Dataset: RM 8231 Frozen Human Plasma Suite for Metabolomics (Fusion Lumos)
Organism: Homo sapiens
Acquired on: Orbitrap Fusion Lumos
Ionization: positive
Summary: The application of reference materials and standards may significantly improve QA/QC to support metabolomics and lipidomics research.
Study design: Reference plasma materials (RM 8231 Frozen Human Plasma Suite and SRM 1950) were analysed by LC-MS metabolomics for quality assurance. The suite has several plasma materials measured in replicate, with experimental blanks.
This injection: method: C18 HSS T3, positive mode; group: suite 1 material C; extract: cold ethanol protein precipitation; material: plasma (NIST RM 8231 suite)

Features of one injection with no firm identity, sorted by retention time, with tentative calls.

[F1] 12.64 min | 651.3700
**weak (≤ 5 %)** 81.0693 86.0956 95.0844 185.0756 264.2675 457.3215
**medium (5–20 %)** 184.0721 651.3695 [precursor]
**very strong (> 50 %)** 475.3372 [C27H48NaO5+]
Call: Tentative composition C33H56NaO11+. Likely class: Steroids and steroid derivatives.

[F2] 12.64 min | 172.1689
**weak (≤ 5 %)** 69.0696 [C5H9+] 74.0596 [C3H8NO+] 80.0491 91.0538 143.0845 144.0522 144.0903 144.9978
**medium (5–20 %)** 55.0175 [C3H3O+] 55.0539 [C4H7+] 56.0492 [C3H6N+] 70.0648 [C4H8N+] 72.0440 [C3H6NO+] 74.0958 [C4H12N+] 82.0649 [C5H8N+] 88.0752 [C4H10NO+] 102.0909 [C5H12NO+] 112.0751 115.0534 115.9691 126.0907 129.0679 129.9851 142.0754 144.0007 144.0796 157.0639 157.0879 157.0990 158.0163
**strong (20–50 %)** 57.0695 [C4H9+] 60.0440 [C2H6NO+] 116.0569 116.1063 [C6H14NO+] 130.1585 [C8H20N+]
**very strong (> 50 %)** 172.1690 [precursor]
Call: C10H22NO+; most likely C10H21NO as [M+H]+. No structure assigned.

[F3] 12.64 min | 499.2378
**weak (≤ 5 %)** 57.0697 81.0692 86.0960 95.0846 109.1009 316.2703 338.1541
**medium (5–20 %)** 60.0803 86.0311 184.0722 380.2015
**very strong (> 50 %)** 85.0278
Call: By mass alone: 85.0278 C4H5O2+, 60.0803 C3H10N+. Possible markers: 85.0278 (the acylcarnitine marker). Tentative formulas, best first: C22H35N4O9+ (86% of fragment height). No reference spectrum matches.

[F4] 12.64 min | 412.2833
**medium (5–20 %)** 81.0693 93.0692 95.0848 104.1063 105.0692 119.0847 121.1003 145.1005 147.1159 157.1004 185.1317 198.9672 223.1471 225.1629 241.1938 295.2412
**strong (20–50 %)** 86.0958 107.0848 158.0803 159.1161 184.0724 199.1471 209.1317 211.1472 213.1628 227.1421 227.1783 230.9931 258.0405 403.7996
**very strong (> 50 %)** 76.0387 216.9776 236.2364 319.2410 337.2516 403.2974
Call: By mass alone: 159.1161 C12H15+, 158.0803 C7H12NO3+, 157.1004 C12H13+, 147.1159 C11H15+, 145.1005 C11H13+, 121.1003 C9H13+, 119.0847 C9H11+, 107.0848 C8H11+, 105.0692 C8H9+, 104.1063 C5H14NO+, 95.0848 C7H11+, 93.0692 C7H9+, 86.0958 C5H12N+, 81.0693 C6H9+, 76.0387 C2H6NO2+. No confident formula. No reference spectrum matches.

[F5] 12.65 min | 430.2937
**medium (5–20 %)** 81.0693 [C6H9+] 107.0848 [C8H11+] 109.1005 [C8H13+] 121.1005 [C9H13+] 133.1004 [C10H13+] 135.1162 [C10H15+] 145.1006 [C11H13+] 147.1159 [C11H15+] 157.1003 [C12H13+] 161.1313 [C12H17+] 171.1157 [C13H15+] 173.1313 [C13H17+] 185.1314 [C14H17+] 223.1470 [C17H19+] 227.1790 229.1584 241.1584 361.0273
**strong (20–50 %)** 73.0463 91.0567 158.0804 [C7H12NO3+] 159.1158 [C12H15+] 167.0546 199.1471 [C15H19+] 209.1314 [C16H17+] 211.1470 [C16H19+] 213.1629 [C16H21+] 225.1628 [C17H21+] 227.1422 [C16H19O+] 360.0273
**very strong (> 50 %)** 60.0803 [C3H10N+] 76.0387 [C2H6NO2+] 98.9835 319.2409 337.2517 412.2832
Call: Tentatively glycocholic acid, CC(CCC(=O)NCC(=O)O)C1CCC2C3C(O)CC4CC(O)CCC4(C)C3CC(O)C12C (C26H43NO6, [M+H-2H2O]+). Likely class: Steroids and steroid derivatives.
Candidates, with the chance of each: glycocholic acid, CC(CCC(=O)NCC(=O)O)C1CCC2C3C(O)CC4CC(O)CCC4(C)C3CC(O)C12C as [M+H-2H2O]+: 56%; CC(CCC(=O)NCC(=O)O)C1CCC2C3(O)CCC4CC(O)CCC4(C)C3CC(O)C12C as [M+H-2H2O]+: 7%; CC(CCC(=O)NCC(=O)O)C1CCC2C3C=CC4CC(O)CCC4(C)C3CC(O)C12C as [M+H-H2O]+ (in silico): 3%; none of these: 34%

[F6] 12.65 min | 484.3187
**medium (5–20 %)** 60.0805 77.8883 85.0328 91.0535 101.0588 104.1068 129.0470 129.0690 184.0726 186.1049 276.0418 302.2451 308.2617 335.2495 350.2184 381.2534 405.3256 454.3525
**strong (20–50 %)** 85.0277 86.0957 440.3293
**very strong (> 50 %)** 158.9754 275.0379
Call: By mass alone: 129.0690 C10H9+, 104.1068 C5H14NO+, 101.0588 C5H9O2+, 91.0535 C7H7+, 86.0957 C5H12N+, 85.0277 C4H5O2+, 60.0805 C3H10N+. Possible markers: 85.0277 (the acylcarnitine marker). No confident formula. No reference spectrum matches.

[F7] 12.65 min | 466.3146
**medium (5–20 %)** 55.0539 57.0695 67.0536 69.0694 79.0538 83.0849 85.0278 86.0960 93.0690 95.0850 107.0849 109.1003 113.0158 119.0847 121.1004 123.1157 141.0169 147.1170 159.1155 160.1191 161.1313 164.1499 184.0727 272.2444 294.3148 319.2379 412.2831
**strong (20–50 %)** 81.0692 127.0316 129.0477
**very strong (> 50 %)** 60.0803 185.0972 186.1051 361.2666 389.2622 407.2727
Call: Tentative composition C26H44NO6+. This ion alone may not settle the call.

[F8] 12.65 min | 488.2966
**weak (≤ 5 %)** 57.0695 [C4H9+] 67.0536 [C5H7+] 73.0462 73.0642 [C4H9O+] 93.0691 95.8887 104.1055 174.0872 179.9937 315.3847
**medium (5–20 %)** 81.0691 [C6H9+] 91.0567 95.0847 [C7H11+] 109.1003 [C8H13+] 184.0729 [C10H11NNaO+] 199.0203 [C6H8NaO6+] 217.1216 [C14H17O2+] 414.2682 418.9958 429.2841 471.2911 [C26H42NNaO5+•]
**strong (20–50 %)** 321.1660 [C16H26NaO5+]
**very strong (> 50 %)** 313.2148 [C21H29O2+]
Call: [M+Na]+ of C26H43NO6; probably glycocholic acid, CC(CCC(=O)NCC(=O)O)C1CCC2C3C(O)CC4CC(O)CCC4(C)C3CC(O)C12C or a near isomer. A better scan would help confirm this.
Candidates for C26H43NO6 [M+Na]+, with the chance of each: CC(CCC(=O)NCC(=O)O)C1CCC2C3CC(O)C4CC(O)CCC4(C)C3CC(O)C12C: 11%; CC(CCC(=O)NCC(=O)O)C1CCC2C3(O)CCC4CC(O)CCC4(C)C3CC(O)C12C: 6%; glycohyocholic acid, CC(CCC(=O)NCC(=O)O)C1CCC2C3C(O)C(O)C4CC(O)CCC4(C)C3CCC12C: 5%; glycocholic acid, CC(CCC(=O)NCC(=O)O)C1CCC2C3C(O)CC4CC(O)CCC4(C)C3CC(O)C12C: 5%; none of these: 73%

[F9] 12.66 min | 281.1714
**medium (5–20 %)** 71.0486 [C4H7O+] 71.0849 [C5H11+] 73.0462 79.0534 [C6H7+] 83.0847 [C6H11+] 91.0565 93.0692 [C7H9+] 105.0694 [C8H9+] 107.0848 [C8H11+] 119.0849 [C9H11+] 121.1006 [C9H13+] 133.1002 [C10H13+] 157.1004 [C12H13+] 171.1163 [C13H15+] 179.0690 183.1156 230.9976 235.0613 249.0611 253.1019 269.0124
**strong (20–50 %)** 55.0539 [C4H7+] 56.9644 57.0695 [C4H9+] 67.0537 [C5H7+] 69.0695 [C5H9+] 81.0693 [C6H9+] 95.0849 [C7H11+] 109.1007 [C8H13+] 165.0538 207.1001 253.0737 266.9980 271.0845
**very strong (> 50 %)** 249.1451 [C13H22NaO3+] 281.1718 [precursor]
Call: Tentative composition C14H26NaO4+. This spectrum alone may not be enough to confirm it.

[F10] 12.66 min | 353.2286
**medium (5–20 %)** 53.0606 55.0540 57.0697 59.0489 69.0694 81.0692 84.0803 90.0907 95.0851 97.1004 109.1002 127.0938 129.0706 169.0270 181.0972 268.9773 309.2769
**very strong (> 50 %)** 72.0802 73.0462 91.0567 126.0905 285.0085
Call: Reads as siloxane background ion.

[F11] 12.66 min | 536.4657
**weak (≤ 5 %)** 57.0332 57.0694 67.0536 71.0849 81.0691 95.0846 [C7H11+] 105.0692 109.0999 111.1159 121.1006 124.9988 144.1008 [C7H14NO2+] 153.9975 167.0543 177.9978 223.0183 299.0608 300.0601 308.2580 342.1725 359.2535 361.2678 461.2851 519.1038
**medium (5–20 %)** 55.0538 [C4H7+] 60.0802 [C3H10N+] 69.0692 [C5H9+] 83.0846 [C6H11+] 86.0955 [C5H12N+] 97.1003 [C7H13+] 360.2568 519.2894
**strong (20–50 %)** 104.1059 [C5H14NO+] 184.0720 [C9H12O4+•] 536.4646 [precursor]
**very strong (> 50 %)** 85.0275 [C4H5O2+]
Call: Tentatively the lipid CAR 26:2 (C33H61NO4, [M+H]+).

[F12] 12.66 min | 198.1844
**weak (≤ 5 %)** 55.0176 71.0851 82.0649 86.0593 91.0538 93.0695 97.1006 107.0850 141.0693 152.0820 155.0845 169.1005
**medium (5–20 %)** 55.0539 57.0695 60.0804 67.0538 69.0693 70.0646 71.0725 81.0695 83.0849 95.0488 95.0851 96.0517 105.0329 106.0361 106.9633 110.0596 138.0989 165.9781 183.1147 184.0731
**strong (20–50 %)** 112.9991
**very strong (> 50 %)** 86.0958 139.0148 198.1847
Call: Composition C12H24NO+; not identified further. A better scan would help confirm this.

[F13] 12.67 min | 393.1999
**weak (≤ 5 %)** 55.0538 57.0694 [C4H9+] 67.0535 71.0850 81.0693 95.0848 104.9705 126.0524 145.1221 149.0231 290.2447 295.3178 335.3016
**medium (5–20 %)** 89.0590 [C4H9O2+] 217.1215 [C14H17O2+] 291.1194 305.1477 [C12H27NaO5P+]
**very strong (> 50 %)** 185.1139 [C8H18NaO3+] 249.0853 [C8H19NaO5P+] 393.2006 [precursor]
Call: Tentatively bis[2-(2-butoxyethoxy)ethyl] hydrogen phosphite, CCCCOCCOCCOP(O)OCCOCCOCCCC (C16H35O7P, [M+Na]+).
Candidates for C16H35O7P [M+Na]+, with the chance of each: bis[2-(2-butoxyethoxy)ethyl] hydrogen phosphite, CCCCOCCOCCOP(O)OCCOCCOCCCC: 64%; none of these: 36%

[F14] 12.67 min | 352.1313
**weak (≤ 5 %)** 192.1073
**medium (5–20 %)** 55.0539 [C4H7+] 67.0538 [C5H7+] 69.0692 [C5H9+] 73.0643 [C4H9O+] 81.0694 [C6H9+] 83.0848 [C6H11+] 90.0907 [C4H12NO+] 95.0851 [C7H11+] 115.0747 [C6H11O2+] 124.0757 [C7H10NO+] 145.1709 167.0153 [C8H7O2S+] 170.0799 [C8H12NO3+] 181.0967 [C9H13N2O2+] 201.7596 216.9529 306.0968 307.2617 320.1429
**very strong (> 50 %)** 72.0802 [C4H10N+] 126.0906 [C7H12NO+]
Call: Tentatively CCC1=C(C)CN(C(=O)NCCc2ccc(S(N)(=O)=O)cc2)C1=O (C16H21N3O4S, [M+H]+).
Candidates for C16H21N3O4S [M+H]+, with the chance of each: CCC1=C(C)CN(C(=O)NCCc2ccc(S(N)(=O)=O)cc2)C1=O: 59%; none of these: 41%

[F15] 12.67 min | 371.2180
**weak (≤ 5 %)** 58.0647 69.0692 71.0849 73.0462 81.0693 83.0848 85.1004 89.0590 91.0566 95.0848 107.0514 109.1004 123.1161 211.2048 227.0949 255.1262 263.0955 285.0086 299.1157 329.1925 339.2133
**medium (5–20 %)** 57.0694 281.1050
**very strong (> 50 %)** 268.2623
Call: Composition C16H36O7P+; not identified further. This ion alone may not settle the call.
